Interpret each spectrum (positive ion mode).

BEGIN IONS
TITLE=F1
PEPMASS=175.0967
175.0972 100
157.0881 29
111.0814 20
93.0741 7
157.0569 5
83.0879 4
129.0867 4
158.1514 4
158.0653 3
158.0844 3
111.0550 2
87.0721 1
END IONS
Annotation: The ion is C8H15O4+. A better scan would help confirm this. It comes off at 2.6 min.

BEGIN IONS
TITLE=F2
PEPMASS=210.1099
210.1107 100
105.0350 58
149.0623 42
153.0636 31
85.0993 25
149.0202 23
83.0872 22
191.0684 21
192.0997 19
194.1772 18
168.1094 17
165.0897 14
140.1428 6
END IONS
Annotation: The ion is C11H16NO3+. A better scan would help confirm this. It comes off at 2.5 min.

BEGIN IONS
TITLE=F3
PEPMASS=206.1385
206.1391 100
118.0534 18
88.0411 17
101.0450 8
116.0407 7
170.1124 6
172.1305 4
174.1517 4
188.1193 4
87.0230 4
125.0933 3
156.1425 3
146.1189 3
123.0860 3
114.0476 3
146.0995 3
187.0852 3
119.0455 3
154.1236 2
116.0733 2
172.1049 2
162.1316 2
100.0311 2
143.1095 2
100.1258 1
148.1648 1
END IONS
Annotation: The ion is C9H20NO4+. A better scan would help confirm this. It comes off at 2.3 min.

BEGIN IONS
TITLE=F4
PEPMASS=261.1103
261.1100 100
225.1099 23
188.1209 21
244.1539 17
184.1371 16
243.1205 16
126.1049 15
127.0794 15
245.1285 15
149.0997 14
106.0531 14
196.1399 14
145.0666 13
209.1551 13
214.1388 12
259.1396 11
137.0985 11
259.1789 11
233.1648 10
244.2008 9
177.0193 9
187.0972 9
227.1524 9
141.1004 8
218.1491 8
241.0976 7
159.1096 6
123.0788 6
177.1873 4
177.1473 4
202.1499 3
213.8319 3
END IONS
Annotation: Ion formula probably C13H18NaO4+. This ion alone may not settle the call. It comes off at 2.5 min.

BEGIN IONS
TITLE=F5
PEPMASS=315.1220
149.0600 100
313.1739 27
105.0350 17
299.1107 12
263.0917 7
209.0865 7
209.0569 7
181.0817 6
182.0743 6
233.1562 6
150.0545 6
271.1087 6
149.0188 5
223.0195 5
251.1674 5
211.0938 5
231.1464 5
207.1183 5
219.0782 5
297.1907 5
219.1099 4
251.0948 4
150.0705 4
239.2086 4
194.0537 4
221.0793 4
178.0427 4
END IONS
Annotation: Tentatively Diethylene glycol dibenzoate, O=C(OCCOCCOC(=O)c1ccccc1)c1ccccc1 (C18H18O5, [M+H]+). Confidence 0.52. It comes off at 2.3 min.
Assigned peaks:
- 263.0917: C14H15O5+ loss of C4H4
- 221.0793: C12H13O4+ loss of C6H6O
- 219.0782: C16H11O+ loss of C2H8O4
- 207.1183: C16H15+
- 149.0600: C9H9O2+
- 105.0350: C7H5O+
Candidates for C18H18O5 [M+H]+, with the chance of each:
- 0.52 Diethylene glycol dibenzoate, O=C(OCCOCCOC(=O)c1ccccc1)c1ccccc1
- 0.48 none of these

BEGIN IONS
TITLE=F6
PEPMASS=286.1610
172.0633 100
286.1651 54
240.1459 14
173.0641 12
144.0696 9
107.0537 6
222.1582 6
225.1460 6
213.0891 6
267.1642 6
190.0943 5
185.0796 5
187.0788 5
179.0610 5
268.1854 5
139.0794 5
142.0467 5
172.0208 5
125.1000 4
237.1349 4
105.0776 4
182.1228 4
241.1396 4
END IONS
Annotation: The ion is C14H24NO5+. A better scan would help confirm this. Some main peaks are unassigned, so the spectrum may be mixed. It comes off at 2.4 min.

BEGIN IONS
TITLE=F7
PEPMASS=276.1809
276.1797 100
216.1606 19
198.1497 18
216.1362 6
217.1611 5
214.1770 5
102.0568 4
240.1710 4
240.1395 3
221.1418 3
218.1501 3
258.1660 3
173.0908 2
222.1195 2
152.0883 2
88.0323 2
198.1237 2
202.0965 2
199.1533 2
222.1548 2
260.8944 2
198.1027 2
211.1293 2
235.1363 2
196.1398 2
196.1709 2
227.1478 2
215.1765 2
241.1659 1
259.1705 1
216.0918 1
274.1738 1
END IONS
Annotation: Ion C13H26NO5+, likely [M+H]+ of C13H25NO5; structure open. A better scan would help confirm this. Confidence 0.87. It comes off at 2.3 min.
Assigned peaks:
- 276.1797: C13H26NO5+ (precursor)
- 216.1606: C11H22NO3+ loss of C2H4O2
- 198.1497: C11H20NO2+ loss of C2H6O3
- 196.1709: C12H22NO+ loss of CH4O4
- 102.0568: C4H8NO2+

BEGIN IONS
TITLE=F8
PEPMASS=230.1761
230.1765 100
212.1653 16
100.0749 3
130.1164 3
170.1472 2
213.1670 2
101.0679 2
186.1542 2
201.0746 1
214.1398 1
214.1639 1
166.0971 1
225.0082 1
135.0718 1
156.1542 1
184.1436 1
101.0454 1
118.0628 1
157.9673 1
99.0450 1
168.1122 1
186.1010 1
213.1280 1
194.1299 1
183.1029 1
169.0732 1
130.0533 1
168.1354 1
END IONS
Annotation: Ion formula probably C12H24NO3+. Confidence 0.70. It comes off at 2.5 min.
Assigned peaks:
- 230.1765: C12H24NO3+ (precursor)
- 212.1653: C12H22NO2+ loss of H2O
- 100.0749: C5H10NO+
- 99.0450: C5H7O2+

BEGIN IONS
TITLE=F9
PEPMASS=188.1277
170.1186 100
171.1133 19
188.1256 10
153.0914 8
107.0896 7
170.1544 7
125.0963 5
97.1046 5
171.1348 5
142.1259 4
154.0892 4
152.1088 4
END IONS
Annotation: Ion C9H18NO3+, likely [M+H]+ of C9H17NO3; structure open. A better scan would help confirm this. Confidence 0.90. It comes off at 2.5 min.
Assigned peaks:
- 170.1186: C9H16NO2+ loss of H2O
- 153.0914: C9H13O2+ loss of H2O + NH3
- 152.1088: C9H14NO+ loss of 2 H2O
- 125.0963: C8H13O+ loss of CH5NO2
Candidates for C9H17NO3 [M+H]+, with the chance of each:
- 0.25 8-amino-7-oxononanoic acid, CC(N)C(=O)CCCCCC(=O)O
- 0.75 none of these

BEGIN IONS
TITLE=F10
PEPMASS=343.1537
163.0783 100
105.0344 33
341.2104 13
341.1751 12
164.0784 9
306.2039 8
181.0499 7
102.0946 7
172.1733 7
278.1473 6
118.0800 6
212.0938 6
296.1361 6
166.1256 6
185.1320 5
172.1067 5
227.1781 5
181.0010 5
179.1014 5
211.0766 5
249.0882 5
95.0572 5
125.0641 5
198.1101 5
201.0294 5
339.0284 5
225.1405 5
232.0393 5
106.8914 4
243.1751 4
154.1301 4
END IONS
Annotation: The ion is C20H23O5+. Some main peaks are unassigned, so the spectrum may be mixed. It comes off at 2.6 min.

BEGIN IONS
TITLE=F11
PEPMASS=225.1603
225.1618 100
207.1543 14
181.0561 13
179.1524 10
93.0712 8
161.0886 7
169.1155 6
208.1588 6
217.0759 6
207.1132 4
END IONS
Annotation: The ion is C12H21N2O2+. A better scan would help confirm this. It comes off at 2.4 min.

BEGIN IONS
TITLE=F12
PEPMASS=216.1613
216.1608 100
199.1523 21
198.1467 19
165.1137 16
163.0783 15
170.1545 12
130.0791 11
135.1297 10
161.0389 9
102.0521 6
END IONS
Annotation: The ion is C11H22NO3+. A better scan would help confirm this. It comes off at 2.3 min.

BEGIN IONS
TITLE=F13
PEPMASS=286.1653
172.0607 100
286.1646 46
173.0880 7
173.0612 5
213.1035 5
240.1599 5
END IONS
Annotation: Ion C14H24NO5+, likely [M+H]+ of C14H23NO5; structure open. A better scan would help confirm this. Confidence 0.90. It comes off at 2.4 min.
Assigned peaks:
- 286.1646: C14H24NO5+ (precursor)
- 240.1599: C13H22NO3+ loss of CH2O2
- 172.0607: C7H10NO4+

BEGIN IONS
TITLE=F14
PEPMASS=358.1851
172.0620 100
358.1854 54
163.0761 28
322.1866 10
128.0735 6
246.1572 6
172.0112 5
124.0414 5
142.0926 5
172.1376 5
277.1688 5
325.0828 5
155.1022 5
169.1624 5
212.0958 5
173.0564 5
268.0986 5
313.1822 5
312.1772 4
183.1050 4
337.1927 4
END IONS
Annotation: Ion formula probably C17H28NO7+. A better scan would help confirm this. Confidence 0.77. It comes off at 2.5 min.
Assigned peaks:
- 358.1854: C17H28NO7+ (precursor)
- 172.0620: C7H10NO4+
- 163.0761: C10H11O2+

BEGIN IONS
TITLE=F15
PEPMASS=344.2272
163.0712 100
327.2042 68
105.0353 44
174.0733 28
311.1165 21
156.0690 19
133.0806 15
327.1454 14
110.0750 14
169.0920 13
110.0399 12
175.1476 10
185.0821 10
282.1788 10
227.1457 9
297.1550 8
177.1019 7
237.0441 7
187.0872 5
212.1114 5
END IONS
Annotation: The ion is C14H34NO8+. A better scan would help confirm this. Some main peaks are unassigned, so the spectrum may be mixed. It comes off at 2.3 min.

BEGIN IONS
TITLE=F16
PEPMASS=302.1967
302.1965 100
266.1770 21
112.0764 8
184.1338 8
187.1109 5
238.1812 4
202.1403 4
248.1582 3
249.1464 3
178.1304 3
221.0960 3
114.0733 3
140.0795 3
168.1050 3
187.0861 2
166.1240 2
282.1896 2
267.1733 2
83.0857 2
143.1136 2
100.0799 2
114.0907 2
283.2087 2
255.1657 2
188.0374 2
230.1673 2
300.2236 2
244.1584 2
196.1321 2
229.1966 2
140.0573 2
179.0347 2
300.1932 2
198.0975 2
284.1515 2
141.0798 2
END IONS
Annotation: Ion formula probably C15H28NO5+. A better scan would help confirm this. Confidence 0.78. It comes off at 2.5 min.
Assigned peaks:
- 302.1965: C15H28NO5+ (precursor)
- 266.1770: C15H24NO3+ loss of 2 H2O
- 249.1464: C15H21O3+ loss of 2 H2O + NH3
- 238.1812: C14H24NO2+ loss of CH2O2 + H2O
- 196.1321: C11H18NO2+
- 187.1109: C13H15O+
- 184.1338: C10H18NO2+
- 166.1240: C10H16NO+
- 114.0907: C6H12NO+
- 112.0764: C6H10NO+
- 83.0857: C6H11+

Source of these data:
Source: Homo sapiens
Mass spectrometer: maXis
Preparation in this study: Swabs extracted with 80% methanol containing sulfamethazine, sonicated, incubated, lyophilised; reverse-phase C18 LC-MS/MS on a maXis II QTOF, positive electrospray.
Sample: material: skin swab; method: reverse phase C18, positive ESI, maXis II; extract: 80% methanol; clinical group: deceased; treatment: decomposition of donor body outdoors
Title: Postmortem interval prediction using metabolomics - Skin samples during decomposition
